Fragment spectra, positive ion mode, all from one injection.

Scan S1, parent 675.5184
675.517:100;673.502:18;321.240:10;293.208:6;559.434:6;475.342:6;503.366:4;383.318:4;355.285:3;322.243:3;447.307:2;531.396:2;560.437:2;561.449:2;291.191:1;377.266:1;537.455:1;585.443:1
Ion formula probably C39H72NaO7+. This scan alone may not settle the call. RT 11.5 min.

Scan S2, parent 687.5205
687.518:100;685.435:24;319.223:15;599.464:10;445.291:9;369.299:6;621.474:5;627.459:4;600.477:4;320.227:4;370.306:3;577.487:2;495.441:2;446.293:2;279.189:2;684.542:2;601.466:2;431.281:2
Main product ions: 445.291 C25H42NaO5+, 319.223 C18H32NaO3+. Ion formula probably C40H72NaO7+. Estimated probability 0.71. RT 11.5 min.

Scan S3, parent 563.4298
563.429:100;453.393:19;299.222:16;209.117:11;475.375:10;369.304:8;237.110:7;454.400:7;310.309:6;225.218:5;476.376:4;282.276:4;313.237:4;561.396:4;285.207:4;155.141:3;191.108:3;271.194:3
Ion formula probably C32H60NaO6+. RT 11.5 min.

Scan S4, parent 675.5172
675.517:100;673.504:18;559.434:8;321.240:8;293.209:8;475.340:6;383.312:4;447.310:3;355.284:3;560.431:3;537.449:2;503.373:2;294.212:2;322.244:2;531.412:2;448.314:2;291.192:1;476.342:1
Assigned ions: 559.434 C33H60NaO5+, 321.240 C18H34NaO3+. Ion formula probably C39H72NaO7+. Estimated probability 0.62. RT 11.5 min.

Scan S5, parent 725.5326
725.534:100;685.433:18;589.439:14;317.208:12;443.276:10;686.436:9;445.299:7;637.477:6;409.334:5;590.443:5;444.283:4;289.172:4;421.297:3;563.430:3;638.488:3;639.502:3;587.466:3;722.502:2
Ion formula probably C43H74NaO7+. This scan alone may not settle the call. RT 11.6 min.

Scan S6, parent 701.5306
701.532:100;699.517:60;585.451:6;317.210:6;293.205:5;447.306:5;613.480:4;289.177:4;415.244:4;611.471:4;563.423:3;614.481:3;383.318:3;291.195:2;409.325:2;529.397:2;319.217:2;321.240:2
Ion formula probably C41H74NaO7+. This scan alone may not settle the call. RT 11.6 min.

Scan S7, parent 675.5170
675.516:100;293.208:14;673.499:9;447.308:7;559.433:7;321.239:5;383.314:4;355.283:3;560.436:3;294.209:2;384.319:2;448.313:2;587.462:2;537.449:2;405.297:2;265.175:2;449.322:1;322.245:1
Fragment formulas: 559.433 C33H60NaO5+, 447.308 C25H44NaO5+, 321.239 C18H34NaO3+, 293.208 C16H30NaO3+. Ion formula probably C39H72NaO7+. RT 11.5 min.

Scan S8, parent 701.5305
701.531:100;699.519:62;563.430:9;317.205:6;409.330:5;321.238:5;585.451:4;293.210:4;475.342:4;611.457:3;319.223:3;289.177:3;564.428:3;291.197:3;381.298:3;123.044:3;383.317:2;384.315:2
Ion formula probably C41H74NaO7+. This scan alone may not settle the call. RT 11.6 min.

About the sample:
Source given for the study: food metagenome
MS platform: maXis
Material: beverage
Method: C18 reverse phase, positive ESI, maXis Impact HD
Extract: ethanol-water
Study: GFOP - Food - Plate1-26;28
